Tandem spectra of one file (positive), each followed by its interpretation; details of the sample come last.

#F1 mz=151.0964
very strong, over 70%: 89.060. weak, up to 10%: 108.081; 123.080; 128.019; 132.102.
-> [M+H]+ of C6H14O4; a weak lead is Triethylene glycol, OCCOCCOCCO or something close to it. Likely class: Organooxygen compounds. tR 0.4 min.
Peak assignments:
  89.060 C4H9O2+ (C2H6O2 lost)
Structure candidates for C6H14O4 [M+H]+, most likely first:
  Triethylene glycol, OCCOCCOCCO, p=0.46
  none of these, p=0.54

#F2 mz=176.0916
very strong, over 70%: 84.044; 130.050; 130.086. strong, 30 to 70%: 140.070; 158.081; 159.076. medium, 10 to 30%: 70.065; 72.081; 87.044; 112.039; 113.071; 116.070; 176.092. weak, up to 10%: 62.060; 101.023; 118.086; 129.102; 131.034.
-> [M+H]+ of C7H13NO4; best candidate, uncertain: Poly(gamma-ethyl L-glutamate), CCOC(=O)CCC(N)C(=O)O. Likely class: Carboxylic acids and derivatives. tR 0.4 min.
Peak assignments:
  176.092 C7H14NO4+ precursor
  158.081 C7H12NO3+ (H2O lost)
  140.070 C7H10NO2+ (2 H2O lost)
  131.034 C5H7O4+ (C2H7N lost)
  130.086 C6H12NO2+ (CH2O2 lost)
  130.050 C5H8NO3+ (C2H6O lost)
  118.086 C5H12NO2+ (C2H2O2 lost)
  116.070 C5H10NO2+ (C2H4O2 lost)
  112.039 C5H6NO2+ (C2H8O2 lost)
  101.023 C4H5O3+ (C3H9NO lost)
  87.044 C4H7O2+ (C3H7NO2 lost)
  84.044 C4H6NO+ (C3H8O3 lost)
  72.081 C4H10N+ (C3H4O4 lost)
  70.065 C4H8N+ (C3H6O4 lost)
  62.060 C2H8NO+ (C5H6O3 lost)
Structure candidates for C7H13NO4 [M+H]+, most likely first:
  Poly(gamma-ethyl L-glutamate), CCOC(=O)CCC(N)C(=O)O, p=0.54
  2-(ethylamino)pentanedioic acid, CCNC(CCC(=O)O)C(=O)O, p=0.04
  4-amino-5-ethoxy-5-oxopentanoic acid, CCOC(=O)C(N)CCC(=O)O, p=0.03
  none of these, p=0.39

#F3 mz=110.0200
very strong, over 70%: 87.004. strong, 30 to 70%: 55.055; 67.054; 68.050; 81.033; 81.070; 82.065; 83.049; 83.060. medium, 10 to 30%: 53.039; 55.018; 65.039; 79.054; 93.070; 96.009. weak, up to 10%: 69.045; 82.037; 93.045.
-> Reads as magnesium adduct ion (MgC2H4N3O+). This scan alone may not settle the call. tR 0.4 min.

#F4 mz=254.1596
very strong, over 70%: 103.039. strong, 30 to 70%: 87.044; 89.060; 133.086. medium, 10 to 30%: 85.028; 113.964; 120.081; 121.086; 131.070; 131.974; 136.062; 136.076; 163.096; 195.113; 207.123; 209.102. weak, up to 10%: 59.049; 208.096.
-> Likely formula C10H20O6 ([M+NH4]+, ion C10H24NO6+). tR 0.4 min.
Peak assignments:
  209.102 C8H17O6+ (C2H7N lost)
  207.123 C9H19O5+ (CH5NO lost)
  163.096 C7H15O4+ (C3H9NO2 lost)
  131.070 C6H11O3+ (C4H13NO3 lost)
  121.086 C5H13O3+ (C5H11NO3 lost)
  103.039 C4H7O3+ (C6H17NO3 lost)
  89.060 C4H9O2+ (C6H15NO4 lost)
  87.044 C4H7O2+ (C6H17NO4 lost)
  85.028 C4H5O2+ (C6H19NO4 lost)
  59.049 C3H7O+ (C7H17NO5 lost)

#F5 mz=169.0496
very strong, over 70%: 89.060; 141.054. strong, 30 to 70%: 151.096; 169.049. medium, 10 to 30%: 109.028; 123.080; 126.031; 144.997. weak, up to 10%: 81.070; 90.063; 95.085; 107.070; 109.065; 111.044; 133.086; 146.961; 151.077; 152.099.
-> Likely formula C8H8O4 ([M+H]+, ion C8H9O4+). tR 0.4 min.

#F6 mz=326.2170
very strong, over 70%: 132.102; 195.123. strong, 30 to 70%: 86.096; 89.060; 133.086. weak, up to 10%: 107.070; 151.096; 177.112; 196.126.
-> Best ion formula, uncertain: C14H32NO7+. Another ion of the same compound would help confirm this. tR 0.4 min.
Peak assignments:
  195.123 C8H19O5+ (C6H13NO2 lost)
  177.112 C8H17O4+ (C6H15NO3 lost)
  151.096 C6H15O4+ (C8H17NO3 lost)
  132.102 C6H14NO2+ (C8H18O5 lost)
  107.070 C4H11O3+
  89.060 C4H9O2+
  86.096 C5H12N+

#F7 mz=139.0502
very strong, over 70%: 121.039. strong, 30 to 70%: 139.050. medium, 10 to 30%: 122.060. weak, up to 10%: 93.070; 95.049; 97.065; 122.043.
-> [M+H]+ of C6H6N2O2; best candidate, uncertain: Urocanic acid, O=C(O)C=Cc1cnc[nH]1. tR 0.4 min.
Peak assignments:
  139.050 C6H7N2O2+ precursor
  121.039 C6H5N2O+ (H2O lost)
Structure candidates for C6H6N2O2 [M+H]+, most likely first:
  Urocanic acid, O=C(O)C=Cc1cnc[nH]1, p=0.62
  2-(1H-pyrimidin-6-ylidene)acetic acid, O=C(O)C=C1C=CN=CN1, p=0.15
  none of these, p=0.23

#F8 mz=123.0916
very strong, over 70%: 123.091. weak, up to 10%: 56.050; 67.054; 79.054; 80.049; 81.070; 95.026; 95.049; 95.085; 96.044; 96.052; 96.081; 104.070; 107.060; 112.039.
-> Likely formula C7H10N2 ([M+H]+, ion C7H11N2+). tR 0.5 min.

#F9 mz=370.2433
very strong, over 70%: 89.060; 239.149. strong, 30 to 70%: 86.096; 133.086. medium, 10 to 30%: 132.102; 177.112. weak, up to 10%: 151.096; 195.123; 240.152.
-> Likely formula C8H16O4 ([2M+NH4]+, ion C16H36NO8+). Another ion of the same compound would help confirm this. tR 0.5 min.
Peak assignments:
  239.149 C10H23O6+ (C6H13NO2 lost)
  195.123 C8H19O5+ (C8H17NO3 lost)
  177.112 C8H17O4+ (C8H19NO4 lost)
  151.096 C6H15O4+
  132.102 C6H14NO2+
  89.060 C4H9O2+
  86.096 C5H12N+

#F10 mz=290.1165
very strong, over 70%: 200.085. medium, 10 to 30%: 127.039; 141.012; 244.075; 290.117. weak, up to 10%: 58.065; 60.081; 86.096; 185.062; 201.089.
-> Formula candidates: C11H20N3O4S+ (94% of fragment height). Top candidate: [M+H]+ of C11H19N3O4S. Assuming C11H20N3O4S+: main product ions: 244.075 C9H14N3O3S+, 200.085 C8H14N3OS+, 141.012 C5H5N2OS+, 127.039 C6H7O3+, 86.096 C5H12N+, 60.081 C3H10N+, 58.065 C3H8N+. Neutral losses: C2H6O to 244.075. tR 0.5 min.

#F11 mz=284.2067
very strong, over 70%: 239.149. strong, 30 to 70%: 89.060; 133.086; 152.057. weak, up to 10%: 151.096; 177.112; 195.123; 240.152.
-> Best ion formula, uncertain: C12H30NO6+. tR 0.5 min.
Peak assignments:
  239.149 C10H23O6+ (C2H7N lost)
  195.123 C8H19O5+ (C4H11NO lost)
  151.096 C6H15O4+ (C6H15NO2 lost)
  89.060 C4H9O2+ (C8H21NO4 lost)
Structure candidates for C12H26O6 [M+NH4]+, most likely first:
  3,6,9,12,15-Pentaoxaheptadecan-1-ol, CCOCCOCCOCCOCCOCCO, p=0.26
  none of these, p=0.74

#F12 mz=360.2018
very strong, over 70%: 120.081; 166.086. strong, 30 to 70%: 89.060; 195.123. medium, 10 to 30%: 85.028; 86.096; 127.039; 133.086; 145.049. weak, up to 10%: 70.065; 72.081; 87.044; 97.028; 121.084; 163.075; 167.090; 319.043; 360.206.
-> Formula candidates: C17H30NO7+ (91% of fragment height). Assuming C17H30NO7+: fragments: 195.123 C8H19O5+, 166.086 C9H12NO2+, 163.075 C10H11O2+, 145.049 C6H9O4+, 127.039 C6H7O3+, 97.028 C5H5O2+, 89.060 C4H9O2+, 87.044 C4H7O2+, 85.028 C4H5O2+. tR 0.5 min.

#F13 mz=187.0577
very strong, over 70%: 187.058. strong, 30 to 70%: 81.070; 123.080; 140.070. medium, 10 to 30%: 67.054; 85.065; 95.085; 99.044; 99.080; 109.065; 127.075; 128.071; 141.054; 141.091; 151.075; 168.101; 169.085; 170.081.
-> Small ions: 85.065 C5H9O+. tR 0.5 min.

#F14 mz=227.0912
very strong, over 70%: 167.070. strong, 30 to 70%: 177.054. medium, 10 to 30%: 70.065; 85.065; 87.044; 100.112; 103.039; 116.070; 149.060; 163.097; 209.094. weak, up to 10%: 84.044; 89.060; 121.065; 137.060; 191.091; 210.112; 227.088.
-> Neutral losses: C2H4O2 to 167.070. Small ions: 163.097 C7H15O4+, 121.065 C8H9O+, 116.070 C5H10NO2+, 103.039 C4H7O3+, 89.060 C4H9O2+, 87.044 C4H7O2+, 85.065 C5H9O+, 84.044 C4H6NO+, 70.065 C4H8N+. tR 0.5 min.

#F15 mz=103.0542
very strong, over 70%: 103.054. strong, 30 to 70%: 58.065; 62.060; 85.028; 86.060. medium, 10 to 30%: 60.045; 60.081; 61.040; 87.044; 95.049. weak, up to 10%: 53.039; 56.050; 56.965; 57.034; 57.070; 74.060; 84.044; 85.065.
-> Best ion formula, uncertain: C8H7+. The call may need more than this one scan. Much of the strong signal is not assigned to this ion. tR 0.5 min.

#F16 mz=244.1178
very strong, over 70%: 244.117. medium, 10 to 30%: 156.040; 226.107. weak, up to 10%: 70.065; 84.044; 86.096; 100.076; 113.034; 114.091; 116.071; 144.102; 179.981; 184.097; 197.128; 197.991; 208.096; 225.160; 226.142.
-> Best ion formula, uncertain: C11H18NO5+. tR 0.5 min.
Peak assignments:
  244.117 C11H18NO5+ precursor
  226.107 C11H16NO4+ (H2O lost)
  208.096 C11H14NO3+ (2 H2O lost)
  184.097 C9H14NO3+ (C2H4O2 lost)
  144.102 C7H14NO2+ (C4H4O3 lost)
  116.071 C5H10NO2+ (C6H8O3 lost)
  114.091 C6H12NO+ (C5H6O4 lost)
  100.076 C5H10NO+ (C6H8O4 lost)
  86.096 C5H12N+ (C6H6O5 lost)
  84.044 C4H6NO+ (C7H12O4 lost)
  70.065 C4H8N+ (C7H10O5 lost)

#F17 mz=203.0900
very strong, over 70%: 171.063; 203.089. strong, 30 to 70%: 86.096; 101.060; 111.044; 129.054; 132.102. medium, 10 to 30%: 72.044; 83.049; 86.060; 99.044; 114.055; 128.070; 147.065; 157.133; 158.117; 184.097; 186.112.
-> Small ions: 147.065 C6H11O4+, 129.054 C6H9O3+, 128.070 C6H10NO2+, 111.044 C6H7O2+, 101.060 C5H9O2+, 99.044 C5H7O2+, 86.060 C4H8NO+, 83.049 C5H7O+, 72.044 C3H6NO+. tR 0.5 min.

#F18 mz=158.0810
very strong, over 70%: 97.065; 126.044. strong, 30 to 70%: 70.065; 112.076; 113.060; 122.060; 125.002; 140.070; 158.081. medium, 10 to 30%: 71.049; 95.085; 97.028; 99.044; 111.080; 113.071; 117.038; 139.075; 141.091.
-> Composition C7H12NO3+; not identified further. tR 0.5 min.
Peak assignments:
  158.081 C7H12NO3+ precursor
  140.070 C7H10NO2+ (H2O lost)
  122.060 C7H8NO+ (2 H2O lost)
  113.060 C6H9O2+ (CH3NO lost)
  112.076 C6H10NO+ (CH2O2 lost)
  99.044 C5H7O2+ (C2H5NO lost)
  97.065 C6H9O+ (CH3NO2 lost)
  97.028 C5H5O2+ (C2H7NO lost)
  71.049 C4H7O+ (C3H5NO2 lost)
  70.065 C4H8N+ (C3H4O3 lost)
Structure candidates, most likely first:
  Paramethadione, CCC1(C)OC(=O)N(C)C1=O as [M+H]+, p=0.32
  6-amino-4-methyl-6-oxohex-4-enoic acid, CC(=CC(N)=O)CCC(=O)O as [M+H]+, p=0.05
  2-aminoheptanedioic acid, NC(CCCCC(=O)O)C(=O)O as [M+H-H2O]+, p=0.05
  none of these, p=0.58

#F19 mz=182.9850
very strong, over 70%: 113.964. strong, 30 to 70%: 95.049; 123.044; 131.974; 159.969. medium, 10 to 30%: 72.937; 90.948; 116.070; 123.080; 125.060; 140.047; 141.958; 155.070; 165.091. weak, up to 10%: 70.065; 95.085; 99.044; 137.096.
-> Reads as iron adduct ion (FeC5H7N2O2+). tR 0.5 min.

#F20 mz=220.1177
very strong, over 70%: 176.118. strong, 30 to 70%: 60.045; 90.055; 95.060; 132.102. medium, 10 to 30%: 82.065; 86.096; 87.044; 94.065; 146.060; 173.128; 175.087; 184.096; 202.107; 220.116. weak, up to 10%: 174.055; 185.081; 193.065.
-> Composition C9H18NO5+; not identified further. This scan alone may not settle the call. tR 0.5 min.
Peak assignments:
  220.116 C9H18NO5+ precursor
  202.107 C9H16NO4+ (H2O lost)
  185.081 C9H13O4+ (H2O + NH3 lost)
  184.096 C9H14NO3+ (2 H2O lost)
  132.102 C6H14NO2+ (C3H4O3 lost)
  94.065 C6H8N+ (C3H10O5 lost)
  90.055 C3H8NO2+ (C6H10O3 lost)
  87.044 C4H7O2+ (C5H11NO3 lost)
  86.096 C5H12N+ (C4H6O5 lost)
  82.065 C5H8N+ (C4H10O5 lost)
  60.045 C2H6NO+ (C7H12O4 lost)

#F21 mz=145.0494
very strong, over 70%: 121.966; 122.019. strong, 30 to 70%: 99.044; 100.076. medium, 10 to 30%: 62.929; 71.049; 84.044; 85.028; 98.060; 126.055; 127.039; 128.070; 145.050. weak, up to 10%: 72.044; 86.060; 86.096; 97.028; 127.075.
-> Composition C6H9O4+; not identified further. Much of the strong signal is not assigned to this ion. tR 0.6 min.

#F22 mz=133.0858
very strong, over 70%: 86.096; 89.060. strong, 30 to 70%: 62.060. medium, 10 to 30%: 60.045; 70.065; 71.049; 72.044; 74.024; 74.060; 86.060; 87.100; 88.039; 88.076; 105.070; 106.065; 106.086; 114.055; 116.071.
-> Small ions: 89.060 C4H9O2+, 88.076 C4H10NO+, 88.039 C3H6NO2+, 86.060 C4H8NO+, 74.060 C3H8NO+, 74.024 C2H4NO2+, 72.044 C3H6NO+, 71.049 C4H7O+, 70.065 C4H8N+, 62.060 C2H8NO+, 60.045 C2H6NO+. Possible markers: 89.060 (polyethylene glycol unit), 70.065 (proline immonium). tR 0.6 min.

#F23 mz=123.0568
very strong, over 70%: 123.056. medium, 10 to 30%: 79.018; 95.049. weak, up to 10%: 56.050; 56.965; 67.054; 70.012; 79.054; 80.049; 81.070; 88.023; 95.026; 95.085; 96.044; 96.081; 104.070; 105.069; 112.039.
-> Neutral losses: C2H4 to 95.026. Small ions: 96.044 C5H6NO+, 95.049 C6H7O+, 80.049 C5H6N+, 79.054 C6H7+, 79.018 C5H3O+, 67.054 C5H7+, 56.050 C3H6N+. tR 0.6 min.

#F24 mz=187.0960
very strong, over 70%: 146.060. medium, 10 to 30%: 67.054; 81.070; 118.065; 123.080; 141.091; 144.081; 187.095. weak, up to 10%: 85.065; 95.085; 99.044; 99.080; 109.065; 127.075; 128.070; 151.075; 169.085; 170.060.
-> Likely formula C9H14O4 ([M+H]+, ion C9H15O4+). Much of the strong signal is not assigned to this ion. tR 0.6 min.

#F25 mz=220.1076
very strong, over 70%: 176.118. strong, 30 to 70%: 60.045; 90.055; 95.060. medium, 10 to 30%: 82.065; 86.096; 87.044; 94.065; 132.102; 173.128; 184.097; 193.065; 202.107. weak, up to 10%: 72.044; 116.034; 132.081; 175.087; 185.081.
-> Likely formula C11H13N3O2 ([M+H]+, ion C11H14N3O2+). This scan alone may not settle the call. tR 0.6 min.
Peak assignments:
  176.118 C10H14N3+ (CO2 lost)
  175.087 C10H11N2O+ (CH3NO lost)
  132.081 C9H10N+ (C2H4N2O2 lost)
  95.060 C5H7N2+ (C6H7NO2 lost)
  94.065 C6H8N+ (C5H6N2O2 lost)
  90.055 C3H8NO2+ (C8H6N2 lost)
  87.044 C4H7O2+ (C7H7N3 lost)
  82.065 C5H8N+ (C6H6N2O2 lost)
  72.044 C3H6NO+ (C8H8N2O lost)
  60.045 C2H6NO+ (C9H8N2O lost)

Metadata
Source given for the study: built environment
Mass spectrometer: Q Exactive
Surface location: floor_by_exit
Method: C18 positive ESI Q Exactive Plus
Setting: research building
Extract: 50% ethanol
Material: linoleum surface swab
Data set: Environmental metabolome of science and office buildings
Keywords: built environment
